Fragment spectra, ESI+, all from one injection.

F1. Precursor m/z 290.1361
{"mz": 290.1361, "i": 100} C11H20N3O6+ (precursor)
{"mz": 146.0934, "i": 82} C5H12N3O2+ (loss of C6H8O4)
{"mz": 84.0812, "i": 33} C5H10N+
{"mz": 272.1260, "i": 26} C11H18N3O5+ (loss of H2O)
{"mz": 87.0452, "i": 20} C4H7O2+
{"mz": 130.0879, "i": 18} C6H12NO2+ (loss of C5H8N2O4)
{"mz": 128.0805, "i": 17}
{"mz": 144.0646, "i": 16}
{"mz": 200.1062, "i": 15}
{"mz": 147.0930, "i": 15} C9H11N2+ (loss of C2H9NO6)
{"mz": 114.0684, "i": 14}
{"mz": 126.0543, "i": 13}
{"mz": 166.0636, "i": 13} C9H10O3+•
{"mz": 182.0947, "i": 13}
Call: Ion formula probably C11H20N3O6+. Estimated probability 0.63. Eluted at 0.2 min.

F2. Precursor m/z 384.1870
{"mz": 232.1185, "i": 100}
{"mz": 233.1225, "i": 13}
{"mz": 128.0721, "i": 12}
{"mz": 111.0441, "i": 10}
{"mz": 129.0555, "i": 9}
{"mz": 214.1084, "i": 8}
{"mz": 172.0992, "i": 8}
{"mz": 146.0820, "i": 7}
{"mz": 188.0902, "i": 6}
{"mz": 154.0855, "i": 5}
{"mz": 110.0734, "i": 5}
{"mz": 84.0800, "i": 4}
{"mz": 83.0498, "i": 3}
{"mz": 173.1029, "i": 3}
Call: Small ions: 146.0820 C6H12NO3+, 128.0721 C6H10NO2+. Eluted at 0.3 min.

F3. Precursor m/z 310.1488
{"mz": 146.0282, "i": 100} C5H8NO2S+ (loss of C11H16O)
{"mz": 310.1472, "i": 73} C16H24NO3S+ (precursor)
{"mz": 100.0228, "i": 37} C4H6NS+
{"mz": 105.0002, "i": 18} C3H5O2S+
{"mz": 148.0261, "i": 9}
{"mz": 147.0343, "i": 5}
Call: Ion formula probably C16H24NO3S+. Estimated probability 0.56. Eluted at 2.4 min.
Structure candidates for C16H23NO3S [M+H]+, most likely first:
- 0.10 CCC(C)(C)c1ccc(OCC2NC(C(=O)O)CS2)cc1
- 0.08 Cc1ccc(C(C)(C)C)c(OCC2NC(C(=O)O)CS2)c1
- 0.82 something else

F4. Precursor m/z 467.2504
{"mz": 467.2502, "i": 100} C22H35N4O7+ (precursor)
{"mz": 362.2100, "i": 33} C19H28N3O4+ (loss of C3H7NO3)
{"mz": 425.2407, "i": 18} C20H33N4O6+ (loss of C2H2O)
{"mz": 318.2201, "i": 13} C18H28N3O2+ (loss of C4H7NO5)
{"mz": 423.2589, "i": 11}
{"mz": 191.1187, "i": 7} C11H15N2O+
{"mz": 380.2182, "i": 7} C19H30N3O5+ (loss of C3H5NO2)
{"mz": 363.2076, "i": 5} C20H29NO5+•
{"mz": 379.2349, "i": 5} C19H31N4O4+ (loss of C3H4O3)
{"mz": 296.1584, "i": 4}
{"mz": 379.2659, "i": 4}
{"mz": 319.2209, "i": 3}
{"mz": 336.2316, "i": 3}
{"mz": 426.2416, "i": 3}
Call: Ion formula probably C22H35N4O7+. Estimated probability 0.58. Eluted at 2.6 min.
Structure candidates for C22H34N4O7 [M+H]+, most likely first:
- 0.23 CC(=O)NC(CCCCN=c1ccn(CCCCC(NC(C)=O)C(=O)O)c(C)c1O)C(=O)O
- 0.77 something else

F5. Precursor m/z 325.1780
{"mz": 325.1777, "i": 100} C16H25N2O5+ (precursor)
{"mz": 225.1250, "i": 29} C11H17N2O3+ (loss of C5H8O2)
{"mz": 207.1136, "i": 20} C11H15N2O2+ (loss of C5H10O3)
{"mz": 307.1665, "i": 7} C16H23N2O4+ (loss of H2O)
{"mz": 126.0552, "i": 6} C6H8NO2+ (loss of C10H17NO3)
{"mz": 125.0731, "i": 3}
{"mz": 226.1235, "i": 3} C15H16NO+ (loss of CH9NO4)
{"mz": 101.0631, "i": 3}
{"mz": 189.1023, "i": 2}
{"mz": 208.1188, "i": 2}
{"mz": 124.0634, "i": 1}
{"mz": 308.1593, "i": 1}
{"mz": 151.0910, "i": 1}
Call: Ion C16H25N2O5+, likely [M+H]+ of C16H24N2O5; structure open. A better scan would help confirm this. Estimated probability 0.72. Eluted at 2.8 min.
Structure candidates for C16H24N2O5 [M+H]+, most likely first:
- 0.09 Z-DAP(BOC)-OL, CC(C)(C)OC(=O)NCC(CO)NC(=O)OCc1ccccc1
- 0.06 CC(C)(C)OC(=O)NC(CO)CNC(=O)OCc1ccccc1
- 0.85 something else

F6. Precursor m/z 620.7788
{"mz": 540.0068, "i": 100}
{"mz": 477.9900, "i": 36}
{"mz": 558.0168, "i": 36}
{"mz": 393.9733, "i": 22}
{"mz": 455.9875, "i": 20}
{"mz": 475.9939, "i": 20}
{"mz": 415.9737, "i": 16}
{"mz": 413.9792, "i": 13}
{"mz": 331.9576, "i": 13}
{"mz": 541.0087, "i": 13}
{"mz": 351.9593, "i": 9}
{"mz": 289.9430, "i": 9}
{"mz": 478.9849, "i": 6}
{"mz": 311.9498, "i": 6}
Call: Likely inorganic or metal-containing ion. A better scan would help confirm this. Estimated probability 0.75. Eluted at 3.2 min.

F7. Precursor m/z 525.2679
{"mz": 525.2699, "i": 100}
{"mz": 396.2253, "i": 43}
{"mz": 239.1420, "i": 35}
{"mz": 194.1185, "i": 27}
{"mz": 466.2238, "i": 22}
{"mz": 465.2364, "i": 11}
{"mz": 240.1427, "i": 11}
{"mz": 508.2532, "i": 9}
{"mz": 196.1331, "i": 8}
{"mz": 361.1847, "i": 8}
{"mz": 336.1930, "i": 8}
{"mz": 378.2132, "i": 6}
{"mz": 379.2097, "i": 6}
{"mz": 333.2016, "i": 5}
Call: Mass differences fit C5H7NO3 to 396.2253, C6H10O4 to 379.2097. Eluted at 3.5 min.

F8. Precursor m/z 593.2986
{"mz": 452.2190, "i": 100} C25H30N3O5+ (loss of C7H11NO2)
{"mz": 311.1390, "i": 81} C15H21NO6+•
{"mz": 312.1464, "i": 29} C15H22NO6+
{"mz": 453.2242, "i": 22}
{"mz": 164.0708, "i": 21} C9H10NO2+
{"mz": 166.0885, "i": 19}
{"mz": 313.1568, "i": 17} C18H21N2O3+
{"mz": 287.1436, "i": 12}
{"mz": 140.0694, "i": 8}
{"mz": 307.1728, "i": 7} C21H23O2+
{"mz": 593.2955, "i": 7} C32H41N4O7+ (precursor)
{"mz": 148.0779, "i": 7}
{"mz": 110.0727, "i": 7} C5H8N3+
{"mz": 314.1633, "i": 7} C15H24NO6+
Call: Ion C32H41N4O7+, likely [M+H]+ of C32H40N4O7; structure open. Class: Tetrapyrroles and derivatives. Estimated probability 0.87. Eluted at 3.6 min.

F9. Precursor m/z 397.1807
{"mz": 234.1494, "i": 100} C14H20NO2+ (loss of C5H9NO3S)
{"mz": 216.1403, "i": 20} C14H18NO+ (loss of C5H11NO4S)
{"mz": 235.1539, "i": 17}
{"mz": 176.1072, "i": 17} C11H14NO+
{"mz": 148.0766, "i": 17} C9H10NO+
{"mz": 192.1397, "i": 16} C12H18NO+
{"mz": 193.1441, "i": 8}
{"mz": 163.0997, "i": 5}
{"mz": 206.1548, "i": 5} C13H20NO+ (loss of C6H9NO4S)
{"mz": 204.1014, "i": 4}
{"mz": 192.1069, "i": 4}
{"mz": 217.1431, "i": 3}
{"mz": 149.0807, "i": 3}
Call: Ion formula probably C19H29N2O5S+. Estimated probability 0.56. Eluted at 3.7 min.

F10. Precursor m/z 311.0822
{"mz": 156.0779, "i": 100} C6H10N3O2+ (piece *Nc1cc(OC)nc(OC)n1)
{"mz": 108.0451, "i": 39} C6H6NO+
{"mz": 156.0127, "i": 37} C6H6NO2S+ (piece *S(=O)(=O)c1ccc(N)cc1)
{"mz": 92.0504, "i": 18} C6H6N+ (piece *c1ccc(N)cc1)
{"mz": 311.0813, "i": 17} C12H15N4O4S+ (precursor)
{"mz": 245.1037, "i": 10} C12H13N4O2+ (loss of H2O2S)
{"mz": 154.0622, "i": 9} C6H8N3O2+ (piece *Nc1cc(OC)nc(OC)n1)
{"mz": 173.0592, "i": 9}
{"mz": 218.0237, "i": 8} C6H8N3O4S+ (piece *S(=O)(=O)Nc1cc(OC)nc(OC)n1)
{"mz": 157.0785, "i": 6}
{"mz": 155.0696, "i": 5}
{"mz": 230.0812, "i": 5}
{"mz": 141.0538, "i": 5}
{"mz": 127.0508, "i": 4} C5H7N2O2+ (loss of C7H8N2O2S)
Call: [M+H]+ of C12H14N4O4S, probably Sulfadimethoxine, COc1cc(NS(=O)(=O)c2ccc(N)cc2)nc(OC)n1. Class: Benzene and substituted derivatives. Estimated probability 0.79. Eluted at 3.9 min.
Structure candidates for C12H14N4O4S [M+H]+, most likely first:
- 0.79 Sulfadimethoxine, COc1cc(NS(=O)(=O)c2ccc(N)cc2)nc(OC)n1
- 0.09 sulphamoprine, COc1cc(OC)nc(NS(=O)(=O)c2ccc(N)cc2)n1
- 0.05 Sulfadoxine, COc1ncnc(NS(=O)(=O)c2ccc(N)cc2)c1OC
- 0.07 something else

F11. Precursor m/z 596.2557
{"mz": 462.2664, "i": 100}
{"mz": 337.2547, "i": 50} C24H33O+
{"mz": 463.2704, "i": 36}
{"mz": 319.2456, "i": 21}
{"mz": 126.0229, "i": 19} C2H8NO3S+
{"mz": 338.2553, "i": 13}
{"mz": 208.0648, "i": 12} C7H14NO4S+
{"mz": 227.1433, "i": 11} C16H19O+
{"mz": 464.2722, "i": 11}
{"mz": 480.2797, "i": 9}
{"mz": 209.1368, "i": 8} C13H21S+
{"mz": 213.1676, "i": 6} C13H25S+
{"mz": 199.1475, "i": 6}
{"mz": 320.2453, "i": 6}
Call: [M+H]+ of C26H45NO10S2; a weak lead is 3-Sulfocholyltaurine, CC(CCC(=O)NCCS(=O)(=O)O)C1CCC2C3C(O)CC4CC(OS(=O)(=O)O)CCC4(C)C3CC(O)C12C or something close to it. Estimated probability 0.52. Eluted at 3.9 min.
Structure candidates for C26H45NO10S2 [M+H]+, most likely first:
- 0.40 3-Sulfocholyltaurine, CC(CCC(=O)NCCS(=O)(=O)O)C1CCC2C3C(O)CC4CC(OS(=O)(=O)O)CCC4(C)C3CC(O)C12C
- 0.13 CC(CCC(=O)NCCS(=O)(=O)O)C1CCC2C3C(OS(=O)(=O)O)CC4CC(O)CCC4(C)C3CC(O)C12C
- 0.06 CC(CCC(=O)NCCS(=O)(=O)O)C1CCC2C3C(OS(=O)(=O)O)C(O)C4CC(O)CCC4(C)C3CCC12C
- 0.41 something else

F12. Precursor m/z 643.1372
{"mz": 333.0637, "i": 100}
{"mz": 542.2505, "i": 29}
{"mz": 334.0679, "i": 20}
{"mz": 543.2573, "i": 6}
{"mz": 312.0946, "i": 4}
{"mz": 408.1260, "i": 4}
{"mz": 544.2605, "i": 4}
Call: Ion formula probably C24H28N8NaO8S2+. A better scan would help confirm this. Estimated probability 0.78. Eluted at 3.9 min.

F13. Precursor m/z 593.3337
{"mz": 344.1739, "i": 100} C19H24N2O4+•
{"mz": 343.1665, "i": 69} C19H23N2O4+
{"mz": 593.3326, "i": 32} C33H45N4O6+ (precursor)
{"mz": 468.2489, "i": 21}
{"mz": 345.1777, "i": 21}
{"mz": 469.2559, "i": 17}
{"mz": 591.3193, "i": 5}
{"mz": 470.2597, "i": 4}
Call: Ion C33H45N4O6+, likely [M+H]+ of C33H44N4O6; structure open. Class: Tetrapyrroles and derivatives. Estimated probability 0.73. Eluted at 4.1 min.
Structure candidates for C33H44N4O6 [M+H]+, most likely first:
- 0.16 CCC1=C(C)C(Cc2[nH]c(C=C3N=C(CC4NC(=O)C(C)C4CC)C(C)=C3CCC(=O)O)c(CCC(=O)O)c2C)NC1=O (in silico)
- 0.84 something else

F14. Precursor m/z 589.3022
{"mz": 464.2190, "i": 100} C26H30N3O5+ (loss of C7H11NO)
{"mz": 465.2253, "i": 87}
{"mz": 466.2321, "i": 75}
{"mz": 589.3035, "i": 28} C33H41N4O6+ (precursor)
{"mz": 299.1378, "i": 25} C12H19N4O5+
{"mz": 421.2383, "i": 18}
{"mz": 406.2144, "i": 18} C24H28N3O3+ (loss of C9H13NO3)
{"mz": 467.2333, "i": 16}
{"mz": 392.2031, "i": 15} C28H26NO+ (loss of C5H15N3O5)
{"mz": 349.2128, "i": 14} C19H29N2O4+
{"mz": 348.2082, "i": 13} C22H26N3O+
{"mz": 333.1863, "i": 10} C23H25O2+
{"mz": 405.2004, "i": 10}
{"mz": 346.1993, "i": 10} C15H28N3O6+
Call: Ion C33H41N4O6+, likely [M+H]+ of C33H40N4O6; structure open. Class: Tetrapyrroles and derivatives. Estimated probability 0.87. Eluted at 4.7 min.
Structure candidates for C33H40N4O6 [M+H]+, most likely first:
- 0.13 CC=C1C(=CC2=NC(=Cc3[nH]c(CC4NC(=O)C(CC)=C4C)c(C)c3CCC(=O)O)C(CCC(=O)O)=C2C)NC(=O)C1C (in silico)
- 0.87 something else

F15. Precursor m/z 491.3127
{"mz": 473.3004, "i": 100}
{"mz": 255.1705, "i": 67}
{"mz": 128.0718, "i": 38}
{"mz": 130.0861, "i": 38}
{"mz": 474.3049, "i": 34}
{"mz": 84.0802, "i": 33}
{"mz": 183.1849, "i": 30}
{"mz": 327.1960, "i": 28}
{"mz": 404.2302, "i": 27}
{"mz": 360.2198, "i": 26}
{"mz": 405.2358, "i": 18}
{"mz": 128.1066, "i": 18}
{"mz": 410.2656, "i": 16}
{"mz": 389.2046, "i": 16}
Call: Small ions: 128.0718 C6H10NO2+. Eluted at 4.9 min.

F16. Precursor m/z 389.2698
{"mz": 355.2645, "i": 100}
{"mz": 159.1183, "i": 58} C12H15+
{"mz": 337.2536, "i": 33}
{"mz": 133.1010, "i": 29} C10H13+
{"mz": 135.1186, "i": 28} C10H15+
{"mz": 199.1474, "i": 25}
{"mz": 373.2748, "i": 21}
{"mz": 145.1023, "i": 20} C11H13+
{"mz": 161.1339, "i": 19} C12H17+
{"mz": 213.1628, "i": 16}
{"mz": 353.2478, "i": 16} C24H33O2+ (loss of 2 H2O)
{"mz": 173.1319, "i": 16}
{"mz": 119.0854, "i": 15} C9H11+
{"mz": 107.0869, "i": 15} C8H11+
Call: The ion is C24H37O4+. Class: Steroids and steroid derivatives. Estimated probability 0.99. Eluted at 5.0 min.

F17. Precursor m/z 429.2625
{"mz": 429.2628, "i": 100} C24H38NaO5+ (precursor)
{"mz": 355.2641, "i": 75} C22H36NaO2+ (loss of C2H2O3)
{"mz": 187.1488, "i": 42} C14H19+
Call: The ion is C24H38NaO5+. A better scan would help confirm this. Estimated probability 0.97. Eluted at 5.0 min.

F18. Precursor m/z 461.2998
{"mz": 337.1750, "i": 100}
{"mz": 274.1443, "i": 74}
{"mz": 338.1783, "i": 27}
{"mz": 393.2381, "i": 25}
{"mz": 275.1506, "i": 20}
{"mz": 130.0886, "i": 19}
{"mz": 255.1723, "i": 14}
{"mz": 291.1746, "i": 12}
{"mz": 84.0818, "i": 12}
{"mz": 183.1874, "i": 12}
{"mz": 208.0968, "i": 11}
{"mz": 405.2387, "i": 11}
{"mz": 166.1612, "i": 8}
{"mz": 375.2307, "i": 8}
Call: Mass differences fit C4H8 to 405.2387, C5H8 to 393.2381. Small ions: 84.0818 C5H10N+. Eluted at 5.0 min.

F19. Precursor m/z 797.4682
{"mz": 423.3637, "i": 100} C30H47O+
{"mz": 441.3742, "i": 86} C30H49O2+
{"mz": 141.0186, "i": 38} C6H5O4+
{"mz": 424.3655, "i": 32}
{"mz": 203.1805, "i": 27} C15H23+
{"mz": 442.3759, "i": 25}
{"mz": 163.0613, "i": 23} C6H11O5+
{"mz": 217.1963, "i": 21} C16H25+
{"mz": 159.0303, "i": 17} C6H7O5+
{"mz": 189.1648, "i": 17} C14H21+
{"mz": 233.1899, "i": 15}
{"mz": 177.0407, "i": 15} C6H9O6+
{"mz": 221.1931, "i": 14}
{"mz": 405.3534, "i": 12} C30H45+
Call: [M+H]+ of C42H68O14; a weak lead is Soyasaponin III, CC1(C)CC(O)C2(C)CCC3(C)C(=CCC4C5(C)CCC(OC6OC(C(=O)O)C(O)C(O)C6OC6OC(CO)C(O)C(O)C6O)C(C)(CO)C5CCC43C)C2C1 or something close to it. Class: Prenol lipids. Estimated probability 0.68. Eluted at 5.4 min.
Structure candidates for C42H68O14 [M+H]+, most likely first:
- 0.68 Soyasaponin III, CC1(C)CC(O)C2(C)CCC3(C)C(=CCC4C5(C)CCC(OC6OC(C(=O)O)C(O)C(O)C6OC6OC(CO)C(O)C(O)C6O)C(C)(CO)C5CCC43C)C2C1
- 0.07 CC1(C)CC2C3=CCC4C5(C)CCC(OC6OC(C(=O)O)C(O)C(O)C6OC6OC(CO)C(O)C(O)C6O)C(C)(CO)C5CCC4(C)C3(C)CCC2(C)CC1O
- 0.25 something else

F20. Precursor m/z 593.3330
{"mz": 180.1029, "i": 100} C10H14NO2+
{"mz": 303.1711, "i": 46} C17H23N2O3+
{"mz": 304.1766, "i": 10}
{"mz": 181.1065, "i": 7}
{"mz": 343.1650, "i": 6} C14H23N4O6+
{"mz": 124.0763, "i": 5} C7H10NO+
{"mz": 422.3497, "i": 4}
{"mz": 468.2474, "i": 3}
Call: [M+H]+ of C33H44N4O6; best candidate, uncertain: Urobilinogen, CCC1=C(C)C(Cc2[nH]c(Cc3[nH]c(CC4NC(=O)C(C)=C4CC)c(C)c3CCC(=O)O)c(CCC(=O)O)c2C)NC1=O. Class: Tetrapyrroles and derivatives. Estimated probability 0.64. Eluted at 5.4 min.
Structure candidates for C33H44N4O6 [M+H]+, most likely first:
- 0.64 Urobilinogen, CCC1=C(C)C(Cc2[nH]c(Cc3[nH]c(CC4NC(=O)C(C)=C4CC)c(C)c3CCC(=O)O)c(CCC(=O)O)c2C)NC1=O
- 0.06 CCC1=C(C)C(Cc2[nH]c(Cc3[nH]c(CC4NC(=O)C(CC)=C4C)c(C)c3CCC(=O)O)c(CCC(=O)O)c2C)NC1=O
- 0.30 something else

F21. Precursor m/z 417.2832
{"mz": 417.2829, "i": 100} C20H42NaO7+ (precursor)
{"mz": 119.0862, "i": 17} C9H11+
{"mz": 120.0892, "i": 2}
{"mz": 107.0857, "i": 2} C8H11+
{"mz": 135.0815, "i": 1} C9H11O+
{"mz": 91.0549, "i": 1} C7H7+
{"mz": 117.0722, "i": 1}
Call: Ion formula probably C20H42NaO7+. This ion alone may not settle the call. Estimated probability 0.69. Eluted at 5.8 min.

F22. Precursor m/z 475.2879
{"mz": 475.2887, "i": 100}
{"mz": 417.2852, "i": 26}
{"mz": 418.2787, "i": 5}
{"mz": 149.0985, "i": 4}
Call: [M+Na]+ of C22H44O9; best candidate, uncertain: CCCCCCCCOCCOCCOCCOCCOCCOCCOCC(=O)O. A better scan would help confirm this. Estimated probability 0.57. Eluted at 5.9 min.
Structure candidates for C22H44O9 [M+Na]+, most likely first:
- 0.57 CCCCCCCCOCCOCCOCCOCCOCCOCCOCC(=O)O
- 0.43 something else

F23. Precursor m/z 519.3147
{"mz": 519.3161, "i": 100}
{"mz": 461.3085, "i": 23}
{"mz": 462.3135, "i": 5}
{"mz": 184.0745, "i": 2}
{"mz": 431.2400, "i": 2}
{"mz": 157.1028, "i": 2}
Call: Ion formula probably C24H48NaO10+. A better scan would help confirm this. Eluted at 5.9 min.

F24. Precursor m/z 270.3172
{"mz": 270.3155, "i": 100} C18H40N+ (precursor)
{"mz": 186.2226, "i": 31} C12H28N+ (loss of C6H12)
{"mz": 184.2039, "i": 4}
Call: The ion is C18H40N+. Class: Organonitrogen compounds. Estimated probability 1.00. Eluted at 6.2 min.
Structure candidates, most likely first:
- 0.09 dihexyl-methyl-pentylazanium, CCCCCC[N+](C)(CCCCC)CCCCCC as [M]+
- 0.05 N,N-dihexylhexan-1-amine, CCCCCCN(CCCCCC)CCCCCC as [M+H]+
- 0.86 something else

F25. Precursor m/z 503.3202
{"mz": 503.3195, "i": 100} C24H48NaO9+ (precursor)
{"mz": 445.3141, "i": 12} C22H46NaO7+ (loss of C2H2O2)
{"mz": 446.3214, "i": 3}
{"mz": 501.2943, "i": 1}
{"mz": 447.3195, "i": 1}
Call: Ion formula probably C24H48NaO9+. Estimated probability 0.59. Eluted at 6.7 min.
Structure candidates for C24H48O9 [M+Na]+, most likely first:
- 0.43 CCCCCCCCCCOCCOCCOCCOCCOCCOCCOCC(=O)O
- 0.57 something else

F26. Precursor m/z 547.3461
{"mz": 547.3466, "i": 100} C26H52NaO10+ (precursor)
{"mz": 489.3413, "i": 11} C24H50NaO8+ (loss of C2H2O2)
{"mz": 490.3438, "i": 4}
{"mz": 351.4547, "i": 1}
Call: Ion C26H52NaO10+, likely [M+Na]+ of C26H52O10; structure open. Estimated probability 0.90. Eluted at 6.7 min.
Structure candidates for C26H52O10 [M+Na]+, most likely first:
- 0.46 CCCCCCCCCCOCCOCCOCCOCCOCCOCCOCCOCC(=O)O
- 0.54 something else

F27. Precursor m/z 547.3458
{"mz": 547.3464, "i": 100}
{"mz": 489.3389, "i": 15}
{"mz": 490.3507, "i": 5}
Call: Ion formula probably C26H52NaO10+. A better scan would help confirm this. Eluted at 6.7 min.

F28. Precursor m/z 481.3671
{"mz": 481.3660, "i": 100} C30H50NaO3+ (precursor)
{"mz": 423.3616, "i": 30} C28H48NaO+ (loss of C2H2O2)
{"mz": 203.1804, "i": 27} C15H23+
{"mz": 163.1492, "i": 26} C12H19+
{"mz": 229.1970, "i": 26} C17H25+
{"mz": 149.1333, "i": 25} C11H17+
{"mz": 161.1337, "i": 22} C12H17+
{"mz": 175.1498, "i": 21} C13H19+
{"mz": 221.1887, "i": 21} C13H26NaO+
{"mz": 177.1660, "i": 20}
{"mz": 441.3719, "i": 19}
{"mz": 135.1170, "i": 18} C10H15+
{"mz": 219.1739, "i": 17} C13H24NaO+
{"mz": 247.2052, "i": 15} C15H28NaO+
Call: Ion C30H50NaO3+, likely [M+Na]+ of C30H50O3; structure open. Estimated probability 0.85. Eluted at 7.3 min.

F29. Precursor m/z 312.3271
{"mz": 312.3270, "i": 100} C20H42NO+ (precursor)
{"mz": 102.0920, "i": 12} C5H12NO+
{"mz": 88.0764, "i": 6} C4H10NO+
{"mz": 83.0846, "i": 5}
Call: Ion C20H42NO+, likely [M+H]+ of C20H41NO; structure open. Estimated probability 0.78. Eluted at 9.2 min.
Structure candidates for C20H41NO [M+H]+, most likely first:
- 0.33 4-hexadecylmorpholine, CCCCCCCCCCCCCCCCN1CCOCC1
- 0.09 Icosanamide, CCCCCCCCCCCCCCCCCCCC(N)=O
- 0.03 N-methylnonadecanamide, CCCCCCCCCCCCCCCCCCC(=O)NC
- 0.55 something else

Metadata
Sample origin: Mus musculus
Acquired on: maXis
This injection: time: post-injection day 5; material: fecal pellet; genotype: TH-Cre; extract: 50% methanol; treatment: DREADD stimulation; method: C18 UHPLC maXis positive; latitude and longitude as deposited: 34.15 N, 118.14 W
Title: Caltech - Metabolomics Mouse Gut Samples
